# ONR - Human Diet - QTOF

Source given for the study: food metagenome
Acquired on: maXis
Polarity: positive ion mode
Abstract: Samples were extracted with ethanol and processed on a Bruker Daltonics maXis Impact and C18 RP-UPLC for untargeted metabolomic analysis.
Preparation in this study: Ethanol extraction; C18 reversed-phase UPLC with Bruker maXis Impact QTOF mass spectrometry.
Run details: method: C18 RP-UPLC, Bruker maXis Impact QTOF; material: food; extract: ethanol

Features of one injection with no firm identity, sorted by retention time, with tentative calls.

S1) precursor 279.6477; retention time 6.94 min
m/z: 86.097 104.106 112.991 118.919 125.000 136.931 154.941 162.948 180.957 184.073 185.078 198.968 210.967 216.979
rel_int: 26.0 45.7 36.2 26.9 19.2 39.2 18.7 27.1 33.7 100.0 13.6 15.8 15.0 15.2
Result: No formula scored well. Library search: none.

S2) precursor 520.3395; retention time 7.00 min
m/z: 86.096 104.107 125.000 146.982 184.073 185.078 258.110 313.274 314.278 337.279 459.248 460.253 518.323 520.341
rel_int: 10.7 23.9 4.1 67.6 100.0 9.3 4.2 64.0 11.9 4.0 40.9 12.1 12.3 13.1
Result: A weak lead: LPC 18:2, C26H50NO7P, [M+H]+. Estimated probability 0.54.
Peaks:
m/z 520.341 C26H51NO7P+ (precursor)
m/z 313.274 C19H37O3+
m/z 258.110 C8H21NO6P+
m/z 184.073 C5H15NO4P+
m/z 125.000 C2H6O4P+
m/z 104.107 C5H14NO+
m/z 86.096 C5H12N+

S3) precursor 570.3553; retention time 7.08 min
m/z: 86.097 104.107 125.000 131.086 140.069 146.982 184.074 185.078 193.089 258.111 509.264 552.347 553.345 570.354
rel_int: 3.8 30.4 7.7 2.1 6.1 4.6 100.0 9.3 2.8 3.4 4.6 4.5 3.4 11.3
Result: Probably LPC 22:5, C30H52NO7P, as [M+H]+. Estimated probability 0.88.
Peaks:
m/z 570.354 C30H53NO7P+ (precursor)
m/z 552.347 C30H51NO6P+
m/z 184.074 C5H15NO4P+
m/z 125.000 C2H6O4P+
m/z 104.107 C5H14NO+

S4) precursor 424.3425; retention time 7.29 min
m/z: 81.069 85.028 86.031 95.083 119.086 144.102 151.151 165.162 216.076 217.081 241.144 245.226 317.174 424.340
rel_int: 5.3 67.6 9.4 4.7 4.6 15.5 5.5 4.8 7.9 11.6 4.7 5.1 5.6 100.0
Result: Candidate ion formulas, none certain: C25H46NO4+ (38% of fragment height). The first would be C25H45NO4 as [M+H]+. Assuming C25H46NO4+: fragments: 245.226 C18H29+, 241.144 C13H21O4+, 144.102 C7H14NO2+, 119.086 C9H11+, 85.028 C4H5O2+. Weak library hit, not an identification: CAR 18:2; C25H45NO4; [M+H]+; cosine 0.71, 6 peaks.

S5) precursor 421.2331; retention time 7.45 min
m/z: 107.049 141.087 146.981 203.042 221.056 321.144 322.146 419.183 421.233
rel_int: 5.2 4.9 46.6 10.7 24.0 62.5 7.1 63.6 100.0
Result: C18H39NaO7P+; most likely C18H39O7P as [M+Na]+. No structure assigned. Estimated probability 0.96.
Peaks:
m/z 421.233 C18H39NaO7P+ (precursor)
m/z 321.144 C12H27NaO6P+
m/z 221.056 C6H15NaO5P+
m/z 146.981 C2H5NaO4P+
m/z 107.049 C7H7O+
Structure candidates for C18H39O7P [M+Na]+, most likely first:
Tri(butoxyethyl)phosphate, CCCCOCCOP(=O)(OCCOCCCC)OCCOCCCC, p=0.17
other, p=0.83

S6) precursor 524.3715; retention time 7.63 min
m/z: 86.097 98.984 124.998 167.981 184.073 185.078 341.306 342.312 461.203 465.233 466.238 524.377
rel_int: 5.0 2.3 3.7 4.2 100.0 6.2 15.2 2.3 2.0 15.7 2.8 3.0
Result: Composition C26H55NO7P+; not identified further. Likely class: Glycerophospholipids. This scan alone may not settle the call. Estimated probability 0.98.
Peaks:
m/z 524.377 C26H55NO7P+ (precursor)
m/z 341.306 C21H41O3+
m/z 184.073 C5H15NO4P+
m/z 86.097 C5H12N+

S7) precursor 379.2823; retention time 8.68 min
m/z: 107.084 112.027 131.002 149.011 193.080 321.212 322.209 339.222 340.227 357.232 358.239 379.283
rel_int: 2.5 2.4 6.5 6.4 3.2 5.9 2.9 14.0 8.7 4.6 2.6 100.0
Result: Composition C21H40NaO4+; not identified further. Another ion of the same compound would help confirm this.

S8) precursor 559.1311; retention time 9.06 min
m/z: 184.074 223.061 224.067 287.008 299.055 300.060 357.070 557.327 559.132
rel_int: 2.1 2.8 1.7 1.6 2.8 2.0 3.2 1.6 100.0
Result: Reads as siloxane background ion. This scan alone may not settle the call. Estimated probability 0.93.

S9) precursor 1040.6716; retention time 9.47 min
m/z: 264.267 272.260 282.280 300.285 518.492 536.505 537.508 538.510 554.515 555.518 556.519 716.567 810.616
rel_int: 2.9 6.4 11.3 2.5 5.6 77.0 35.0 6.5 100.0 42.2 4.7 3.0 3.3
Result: Tentative composition C52H98NO19+. Much of the strong signal is not assigned to this ion.

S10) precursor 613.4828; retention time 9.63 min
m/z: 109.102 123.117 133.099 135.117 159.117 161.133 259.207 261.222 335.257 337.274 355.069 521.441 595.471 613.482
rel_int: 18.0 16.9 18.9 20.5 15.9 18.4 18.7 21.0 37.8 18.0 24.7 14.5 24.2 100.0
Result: Precursor loses H2O to 595.471. Small ions: 159.117 C12H15+, 135.117 C10H15+, 123.117 C9H15+, 109.102 C8H13+. No formula scored well. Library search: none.

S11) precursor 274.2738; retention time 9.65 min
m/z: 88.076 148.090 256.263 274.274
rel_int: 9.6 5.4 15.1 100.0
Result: Composition C16H36NO2+; not identified further. Estimated probability 1.00.
Peaks:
m/z 274.274 C16H36NO2+ (precursor)
m/z 256.263 C16H34NO+
m/z 88.076 C4H10NO+
Structure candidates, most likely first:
Palmitic acid, CCCCCCCCCCCCCCCC(=O)O as [M+NH4]+, p=0.30
Lauryldiethanolamine, CCCCCCCCCCCCN(CCO)CCO as [M+H]+, p=0.09
other, p=0.61

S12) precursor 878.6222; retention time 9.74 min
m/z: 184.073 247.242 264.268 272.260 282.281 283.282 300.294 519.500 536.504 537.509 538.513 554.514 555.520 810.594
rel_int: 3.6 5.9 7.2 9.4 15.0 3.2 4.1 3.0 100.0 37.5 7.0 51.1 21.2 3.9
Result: A weak lead: Hex2Cer 34:1;O3, C46H87NO14, [M+H]+. Estimated probability 0.74.
Peaks:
m/z 554.514 C34H68NO4+
m/z 536.504 C34H66NO3+
m/z 264.268 C18H34N+
m/z 247.242 C18H31+

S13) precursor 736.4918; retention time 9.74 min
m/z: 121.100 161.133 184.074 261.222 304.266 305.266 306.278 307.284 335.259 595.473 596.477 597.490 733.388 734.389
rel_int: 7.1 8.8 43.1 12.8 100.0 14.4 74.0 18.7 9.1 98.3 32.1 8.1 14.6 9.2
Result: Composition C41H71NO8P+; not identified further.

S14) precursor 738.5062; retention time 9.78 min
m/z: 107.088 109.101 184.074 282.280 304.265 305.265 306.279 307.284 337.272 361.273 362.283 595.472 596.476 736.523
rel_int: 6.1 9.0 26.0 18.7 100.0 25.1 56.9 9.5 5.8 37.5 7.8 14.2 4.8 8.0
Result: [M+H]+ of C41H72NO8P; a weak lead is LNAPE 36:5|LNAPE 18:2/N-18:3, CCC=CCC=CCC=CCCCCCCCC(=O)NCCOP(=O)(O)OCC(O)COC(=O)CCCCCCCC=CCC=CCCCCC or something close to it. Estimated probability 0.66.
Peaks:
m/z 362.283 C19H41NO3P+
m/z 361.273 C23H37O3+
m/z 306.279 C20H36NO+
m/z 304.265 C20H34NO+
m/z 282.280 C18H36NO+
m/z 184.074 C5H15NO4P+
m/z 109.101 C8H13+
Structure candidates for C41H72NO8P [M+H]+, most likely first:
LNAPE 36:5|LNAPE 18:2/N-18:3, CCC=CCC=CCC=CCCCCCCCC(=O)NCCOP(=O)(O)OCC(O)COC(=O)CCCCCCCC=CCC=CCCCCC, p=0.66
other, p=0.34

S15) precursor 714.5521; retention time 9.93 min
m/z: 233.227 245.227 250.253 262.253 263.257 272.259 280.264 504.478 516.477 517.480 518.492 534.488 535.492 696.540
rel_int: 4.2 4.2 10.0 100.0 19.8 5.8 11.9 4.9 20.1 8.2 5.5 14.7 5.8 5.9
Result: A weak lead: HexCer 34:2;O3, C40H75NO9, [M+H]+. Estimated probability 0.53.
Peaks:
m/z 696.540 C40H74NO8+
m/z 534.488 C34H64NO3+
m/z 516.477 C34H62NO2+
m/z 504.478 C33H62NO2+
m/z 280.264 C18H34NO+
m/z 272.259 C16H34NO2+
m/z 262.253 C18H32N+
m/z 250.253 C17H32N+
m/z 245.227 C18H29+
m/z 233.227 C17H29+

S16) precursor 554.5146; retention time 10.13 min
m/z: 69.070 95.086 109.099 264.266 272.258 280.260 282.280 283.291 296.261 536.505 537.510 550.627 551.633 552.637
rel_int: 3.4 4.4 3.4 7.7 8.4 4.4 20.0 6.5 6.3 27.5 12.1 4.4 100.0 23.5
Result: Composition C34H68NO4+; not identified further. Much of the strong signal is not assigned to this ion.

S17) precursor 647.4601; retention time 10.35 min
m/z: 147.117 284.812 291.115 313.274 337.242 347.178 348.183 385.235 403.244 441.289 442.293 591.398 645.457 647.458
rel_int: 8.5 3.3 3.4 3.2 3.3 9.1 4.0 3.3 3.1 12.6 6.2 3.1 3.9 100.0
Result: Tentative composition C42H64O3P+. This scan alone may not settle the call.

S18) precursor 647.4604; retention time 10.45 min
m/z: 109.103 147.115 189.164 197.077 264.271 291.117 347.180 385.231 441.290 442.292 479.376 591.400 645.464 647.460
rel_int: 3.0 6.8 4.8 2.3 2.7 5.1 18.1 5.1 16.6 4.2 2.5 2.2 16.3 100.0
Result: Composition C42H64O3P+; not identified further. This scan alone may not settle the call.

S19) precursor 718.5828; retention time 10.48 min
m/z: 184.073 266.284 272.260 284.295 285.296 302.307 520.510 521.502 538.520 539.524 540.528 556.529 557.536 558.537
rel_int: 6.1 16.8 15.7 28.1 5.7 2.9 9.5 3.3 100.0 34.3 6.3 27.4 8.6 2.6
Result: Probably HexCer 34:0;O3, C40H79NO9, as [M+H]+. Estimated probability 0.77.
Peaks:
m/z 556.529 C34H70NO4+
m/z 538.520 C34H68NO3+
m/z 520.510 C34H66NO2+
m/z 284.295 C18H38NO+
m/z 272.260 C16H34NO2+
m/z 266.284 C18H36N+

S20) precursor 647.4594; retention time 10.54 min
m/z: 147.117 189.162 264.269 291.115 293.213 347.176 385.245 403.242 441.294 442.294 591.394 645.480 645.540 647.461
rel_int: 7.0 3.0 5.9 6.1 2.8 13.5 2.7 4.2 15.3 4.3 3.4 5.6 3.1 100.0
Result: C42H64O3P+; most likely C42H63O3P as [M+H]+. No structure assigned. Likely class: Benzene and substituted derivatives. This scan alone may not settle the call. Estimated probability 0.92.
Peaks:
m/z 647.461 C42H64O3P+ (precursor)
m/z 347.176 C20H28O3P+
m/z 291.115 C16H20O3P+
m/z 147.117 C11H15+
Structure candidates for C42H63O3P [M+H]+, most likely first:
Irgafos 168, CC(C)(C)c1ccc(OP(Oc2ccc(C(C)(C)C)cc2C(C)(C)C)Oc2ccc(C(C)(C)C)cc2C(C)(C)C)c(C(C)(C)C)c1, p=0.15
tris(3,5-ditert-butylphenyl) phosphite, CC(C)(C)c1cc(OP(Oc2cc(C(C)(C)C)cc(C(C)(C)C)c2)Oc2cc(C(C)(C)C)cc(C(C)(C)C)c2)cc(C(C)(C)C)c1, p=0.05
other, p=0.80

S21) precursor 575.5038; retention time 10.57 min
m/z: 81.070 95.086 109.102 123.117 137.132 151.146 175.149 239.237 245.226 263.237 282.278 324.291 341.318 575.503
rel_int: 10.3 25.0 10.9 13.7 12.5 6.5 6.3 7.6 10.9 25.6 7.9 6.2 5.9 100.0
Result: C37H67O4+; most likely C37H68O5 as [M+H-H2O]+. No structure assigned. Estimated probability 0.73.
Peaks:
m/z 575.503 C37H67O4+ (precursor)
m/z 263.237 C18H31O+
m/z 245.226 C18H29+
m/z 239.237 C16H31O+
m/z 175.149 C13H19+
m/z 137.132 C10H17+
m/z 123.117 C9H15+
m/z 109.102 C8H13+
m/z 95.086 C7H11+
m/z 81.070 C6H9+

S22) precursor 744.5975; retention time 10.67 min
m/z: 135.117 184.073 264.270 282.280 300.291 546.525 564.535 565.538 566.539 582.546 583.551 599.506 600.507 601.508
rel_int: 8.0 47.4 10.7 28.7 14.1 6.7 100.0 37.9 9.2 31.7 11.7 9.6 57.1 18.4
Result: Precursor loses C6H10O5 to 582.546, C6H12O6 to 564.535. Small ions: 135.117 C10H15+. No formula scored well. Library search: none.

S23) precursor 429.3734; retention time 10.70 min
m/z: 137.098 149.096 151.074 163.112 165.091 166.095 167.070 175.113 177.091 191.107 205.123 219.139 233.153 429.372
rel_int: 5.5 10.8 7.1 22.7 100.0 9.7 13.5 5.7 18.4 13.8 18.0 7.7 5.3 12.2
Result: C29H49O2+; most likely C29H48O2 as [M+H]+. No structure assigned. Likely class: Prenol lipids. Estimated probability 0.71.
Peaks:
m/z 429.372 C29H49O2+ (precursor)
m/z 233.153 C15H21O2+
m/z 219.139 C14H19O2+
m/z 205.123 C13H17O2+
m/z 191.107 C12H15O2+
m/z 177.091 C11H13O2+
m/z 165.091 C10H13O2+
m/z 163.112 C11H15O+
m/z 149.096 C10H13O+
Structure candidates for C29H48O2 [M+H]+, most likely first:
C=C(C)CCCC(C)CCCC(C)CCCC1(C)CCc2c(C)c(O)c(C)c(C)c2O1, p=0.30
C=C(C)C(CCC(C)CCCC(C)C)CCC1(C)CCc2c(C)c(O)c(C)c(C)c2O1, p=0.03
other, p=0.67

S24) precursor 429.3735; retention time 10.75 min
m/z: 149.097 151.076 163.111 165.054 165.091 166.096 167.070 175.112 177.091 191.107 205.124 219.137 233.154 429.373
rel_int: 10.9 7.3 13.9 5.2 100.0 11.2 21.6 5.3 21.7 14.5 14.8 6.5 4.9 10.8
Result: Tentative composition C29H49O2+. Estimated probability 0.58.
Peaks:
m/z 429.373 C29H49O2+ (precursor)
m/z 233.154 C15H21O2+
m/z 219.137 C14H19O2+
m/z 191.107 C12H15O2+
m/z 177.091 C11H13O2+
m/z 175.112 C12H15O+
m/z 165.091 C10H13O2+
m/z 151.076 C9H11O2+
m/z 149.097 C10H13O+
Structure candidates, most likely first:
Cc1c(C)c2c(c(C)c1O)C=CC(C)(CCCC(C)CCCC(C)CCCC(C)C)O2 as [M+H]+, p=0.30
Tocopherylquinone, CC1=C(C)C(=O)C(CCC(C)(O)CCCC(C)CCCC(C)CCCC(C)C)=C(C)C1=O as [M+H-H2O]+, p=0.07
other, p=0.63

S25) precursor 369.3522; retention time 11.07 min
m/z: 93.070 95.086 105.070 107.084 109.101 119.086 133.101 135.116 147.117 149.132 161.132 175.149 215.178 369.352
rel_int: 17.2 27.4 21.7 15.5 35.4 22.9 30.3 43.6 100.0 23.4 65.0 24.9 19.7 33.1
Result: Tentatively Cholesterol, CC(C)CCCC(C)C1CCC2C3CC=C4CC(O)CCC4(C)C3CCC12C (C27H46O, [M+H-H2O]+). Likely class: Steroids and steroid derivatives. Estimated probability 0.59.
Peaks:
m/z 369.352 C27H45+ (precursor)
m/z 175.149 C13H19+
m/z 161.132 C12H17+
m/z 149.132 C11H17+
m/z 147.117 C11H15+
m/z 135.116 C10H15+
m/z 133.101 C10H13+
m/z 119.086 C9H11+
m/z 109.101 C8H13+
m/z 105.070 C8H9+
m/z 95.086 C7H11+
m/z 93.070 C7H9+
Structure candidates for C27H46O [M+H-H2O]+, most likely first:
Cholesterol, CC(C)CCCC(C)C1CCC2C3CC=C4CC(O)CCC4(C)C3CCC12C, p=0.59
other, p=0.41

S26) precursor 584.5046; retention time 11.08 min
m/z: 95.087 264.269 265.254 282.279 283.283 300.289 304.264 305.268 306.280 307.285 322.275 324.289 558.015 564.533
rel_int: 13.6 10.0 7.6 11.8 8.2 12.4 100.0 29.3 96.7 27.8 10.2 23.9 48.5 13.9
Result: C38H66NO3+; most likely C38H65NO3 as [M+H]+. No structure assigned. Likely class: Fatty Acyls. Estimated probability 0.80.
Peaks:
m/z 324.289 C20H38NO2+
m/z 322.275 C20H36NO2+
m/z 306.280 C20H36NO+
m/z 304.264 C20H34NO+
m/z 282.279 C18H36NO+
m/z 264.269 C18H34N+
Structure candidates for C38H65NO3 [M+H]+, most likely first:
CCC=CCC=CCC=CCCCCCCCC(=O)NCCOC(=O)CCCCCCCC=CCC=CCCCCC (in silico), p=0.11
other, p=0.89

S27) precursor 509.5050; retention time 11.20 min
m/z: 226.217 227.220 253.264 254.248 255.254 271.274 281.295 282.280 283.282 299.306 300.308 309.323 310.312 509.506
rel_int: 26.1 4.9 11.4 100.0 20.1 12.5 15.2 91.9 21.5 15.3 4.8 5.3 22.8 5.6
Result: [M+H]+ of C32H64N2O2; a weak lead is N-[2-(tetradecanoylamino)ethyl]hexadecanamide, CCCCCCCCCCCCCCCC(=O)NCCNC(=O)CCCCCCCCCCCCC or something close to it. Estimated probability 0.50.
Peaks:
m/z 509.506 C32H65N2O2+ (precursor)
m/z 299.306 C18H39N2O+
m/z 282.280 C18H36NO+
m/z 281.295 C18H37N2+
m/z 271.274 C16H35N2O+
m/z 254.248 C16H32NO+
m/z 253.264 C16H33N2+
m/z 226.217 C14H28NO+
Structure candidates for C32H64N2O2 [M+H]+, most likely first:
N-[2-(tetradecanoylamino)ethyl]hexadecanamide, CCCCCCCCCCCCCCCC(=O)NCCNC(=O)CCCCCCCCCCCCC, p=0.50
other, p=0.50

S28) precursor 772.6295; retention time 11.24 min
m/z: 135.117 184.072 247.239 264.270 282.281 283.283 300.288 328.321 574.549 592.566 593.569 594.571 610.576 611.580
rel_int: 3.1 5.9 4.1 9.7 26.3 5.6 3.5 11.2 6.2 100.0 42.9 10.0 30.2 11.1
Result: C44H86NO9+; most likely C44H85NO9 as [M+H]+. No structure assigned. Likely class: Sphingolipids. Estimated probability 0.99.
Peaks:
m/z 610.576 C38H76NO4+
m/z 592.566 C38H74NO3+
m/z 328.321 C20H42NO2+

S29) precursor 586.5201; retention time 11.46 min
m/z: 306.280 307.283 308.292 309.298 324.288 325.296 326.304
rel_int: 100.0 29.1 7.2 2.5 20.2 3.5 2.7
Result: C38H68NO3+; most likely C38H67NO3 as [M+H]+. No structure assigned. Likely class: Fatty Acyls. This scan alone may not settle the call. Estimated probability 0.88.
Peaks:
m/z 306.280 C20H36NO+
Structure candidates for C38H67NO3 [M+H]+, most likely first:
CCCCCC=CCC=CCCCCCCCC(=O)NCCOC(=O)CCCCCCCC=CCC=CCCCCC (in silico), p=0.15
CCCCCC=CCC=CCCCCCCCC(=O)N(CCO)C(=O)CCCCCCCC=CCC=CCCCCC, p=0.04
other, p=0.81
